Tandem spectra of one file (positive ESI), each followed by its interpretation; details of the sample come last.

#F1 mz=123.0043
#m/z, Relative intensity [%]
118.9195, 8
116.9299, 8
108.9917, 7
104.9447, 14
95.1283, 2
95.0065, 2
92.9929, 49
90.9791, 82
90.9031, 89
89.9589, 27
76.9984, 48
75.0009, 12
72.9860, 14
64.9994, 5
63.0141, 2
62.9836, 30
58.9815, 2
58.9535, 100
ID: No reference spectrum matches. No formula scored well. Mass differences fit CH2O to 92.9929, CH2O2 to 76.9984, CH4S to 75.0009, C2H4O2 to 62.9836. Retention 488 s.

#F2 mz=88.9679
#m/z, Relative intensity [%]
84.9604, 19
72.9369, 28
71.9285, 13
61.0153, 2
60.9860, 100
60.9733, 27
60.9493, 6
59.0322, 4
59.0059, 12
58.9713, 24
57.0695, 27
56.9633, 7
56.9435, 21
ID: Reads as inorganic or metal-containing ion. Retention 485 s.

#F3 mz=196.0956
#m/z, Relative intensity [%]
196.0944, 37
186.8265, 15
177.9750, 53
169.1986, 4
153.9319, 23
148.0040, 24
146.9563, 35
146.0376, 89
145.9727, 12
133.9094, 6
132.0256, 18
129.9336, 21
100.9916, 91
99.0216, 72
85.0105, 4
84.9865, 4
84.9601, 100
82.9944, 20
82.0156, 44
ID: The ion is C8H15NNaO3+. This ion alone may not settle the call. Much of the strong signal is not assigned to this ion. Retention 492 s.

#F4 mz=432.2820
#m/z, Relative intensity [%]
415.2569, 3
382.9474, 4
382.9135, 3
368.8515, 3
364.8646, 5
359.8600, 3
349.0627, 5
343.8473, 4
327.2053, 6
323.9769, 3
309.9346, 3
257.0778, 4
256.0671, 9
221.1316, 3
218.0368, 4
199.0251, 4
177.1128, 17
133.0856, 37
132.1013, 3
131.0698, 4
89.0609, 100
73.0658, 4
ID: Tentatively Nonaethylene glycol, OCCOCCOCCOCCOCCOCCOCCOCCOCCO (C18H38O10, [M+NH4]+). This ion alone may not settle the call. Retention 479 s.
Assigned peaks: 73.0658 C4H9O+; 89.0609 C4H9O2+; 133.0856 C6H13O3+; 177.1128 C8H17O4+

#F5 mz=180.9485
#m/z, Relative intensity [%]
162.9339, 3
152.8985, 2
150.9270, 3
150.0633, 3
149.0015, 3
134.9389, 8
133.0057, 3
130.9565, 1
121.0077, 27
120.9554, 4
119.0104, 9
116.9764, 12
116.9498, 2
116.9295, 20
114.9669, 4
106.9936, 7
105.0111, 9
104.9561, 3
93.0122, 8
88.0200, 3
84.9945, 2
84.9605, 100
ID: Reads as inorganic or metal-containing ion. Retention 485 s.

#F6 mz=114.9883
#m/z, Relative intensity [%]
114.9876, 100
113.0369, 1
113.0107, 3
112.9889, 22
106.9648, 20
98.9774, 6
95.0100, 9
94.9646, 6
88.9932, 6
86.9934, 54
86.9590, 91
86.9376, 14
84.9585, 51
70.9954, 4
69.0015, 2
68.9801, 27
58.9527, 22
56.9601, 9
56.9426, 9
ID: Reads as inorganic or metal-containing ion. Retention 492 s.

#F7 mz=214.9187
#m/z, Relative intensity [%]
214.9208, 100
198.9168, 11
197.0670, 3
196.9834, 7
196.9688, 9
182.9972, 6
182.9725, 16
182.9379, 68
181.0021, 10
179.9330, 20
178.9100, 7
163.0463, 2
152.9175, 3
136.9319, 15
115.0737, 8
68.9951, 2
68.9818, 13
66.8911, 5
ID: Reads as inorganic or metal-containing ion. Retention 475 s.

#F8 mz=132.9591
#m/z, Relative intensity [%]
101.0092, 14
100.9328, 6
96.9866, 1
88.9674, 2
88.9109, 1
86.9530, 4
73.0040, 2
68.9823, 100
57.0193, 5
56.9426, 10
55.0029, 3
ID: Reads as inorganic or metal-containing ion. Retention 485 s.

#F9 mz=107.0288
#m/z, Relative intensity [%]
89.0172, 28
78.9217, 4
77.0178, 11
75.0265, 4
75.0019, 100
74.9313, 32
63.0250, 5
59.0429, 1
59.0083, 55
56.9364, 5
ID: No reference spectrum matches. No formula scored well. Mass differences fit H2O to 89.0172, CH2O to 77.0178, CH4O to 75.0019. Retention 490 s.

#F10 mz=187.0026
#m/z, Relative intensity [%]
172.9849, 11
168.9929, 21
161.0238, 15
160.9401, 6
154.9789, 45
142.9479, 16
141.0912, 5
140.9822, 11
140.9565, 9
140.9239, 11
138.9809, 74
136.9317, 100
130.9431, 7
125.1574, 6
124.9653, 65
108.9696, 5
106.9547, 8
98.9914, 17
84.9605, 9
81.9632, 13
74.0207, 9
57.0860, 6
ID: Reads as inorganic or metal-containing ion. Retention 483 s.

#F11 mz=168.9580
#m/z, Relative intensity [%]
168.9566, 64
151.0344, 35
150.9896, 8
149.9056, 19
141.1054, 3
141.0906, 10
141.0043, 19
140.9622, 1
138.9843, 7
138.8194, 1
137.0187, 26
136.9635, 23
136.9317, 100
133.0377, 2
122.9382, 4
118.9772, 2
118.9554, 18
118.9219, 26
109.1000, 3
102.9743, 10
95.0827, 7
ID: Reads as inorganic or metal-containing ion. A better scan would help confirm this. Retention 494 s.

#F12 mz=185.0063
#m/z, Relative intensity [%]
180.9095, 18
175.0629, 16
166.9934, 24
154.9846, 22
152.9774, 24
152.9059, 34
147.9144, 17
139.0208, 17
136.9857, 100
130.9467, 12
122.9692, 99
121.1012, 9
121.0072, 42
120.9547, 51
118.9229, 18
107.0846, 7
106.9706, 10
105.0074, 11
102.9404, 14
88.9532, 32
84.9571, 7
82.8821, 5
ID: Reads as inorganic or metal-containing ion. Retention 478 s.

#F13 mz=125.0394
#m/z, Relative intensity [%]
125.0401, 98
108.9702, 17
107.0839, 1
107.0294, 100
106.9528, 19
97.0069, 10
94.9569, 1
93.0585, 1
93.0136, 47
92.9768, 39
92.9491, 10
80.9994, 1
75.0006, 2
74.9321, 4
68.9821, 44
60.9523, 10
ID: Probably not a sample metabolite as such: aluminium adduct ion, AlC2H10O4+. Retention 496 s.

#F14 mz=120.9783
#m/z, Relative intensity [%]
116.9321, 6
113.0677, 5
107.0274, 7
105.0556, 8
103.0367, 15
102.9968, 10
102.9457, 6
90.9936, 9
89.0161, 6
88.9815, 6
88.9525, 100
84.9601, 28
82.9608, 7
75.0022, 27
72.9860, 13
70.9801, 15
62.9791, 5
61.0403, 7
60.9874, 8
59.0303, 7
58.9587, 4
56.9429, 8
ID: Reads as inorganic or metal-containing ion. Retention 496 s.

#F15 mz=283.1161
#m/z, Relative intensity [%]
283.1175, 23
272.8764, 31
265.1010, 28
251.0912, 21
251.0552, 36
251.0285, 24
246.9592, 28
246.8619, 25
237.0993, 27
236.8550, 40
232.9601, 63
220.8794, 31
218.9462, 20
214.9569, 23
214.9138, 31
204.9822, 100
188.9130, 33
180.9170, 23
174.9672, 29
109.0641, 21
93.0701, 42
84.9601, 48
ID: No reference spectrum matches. No formula scored well. Retention 479 s.

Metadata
Species: Mus musculus
Acquired on: 6545 Q-TOF LC/MS
Study design: Bronchoalveolar lavage fluid from mice with or without induced acute respiratory distress syndrome (ARDS) was profiled by untargeted LC-MS/MS. ARDS mice received sham, LPS, or engineered extracellular vesicles (IL4 or IL10) treatments, compared with healthy controls.
Treatment: ARDS, sham treatment
Material: bronchoalveolar lavage fluid
Health: ARDS
Latitude and longitude as deposited: 40.00 N, 83.02 W
Extract: chloroform-methanol-water (1:3:1)
Study: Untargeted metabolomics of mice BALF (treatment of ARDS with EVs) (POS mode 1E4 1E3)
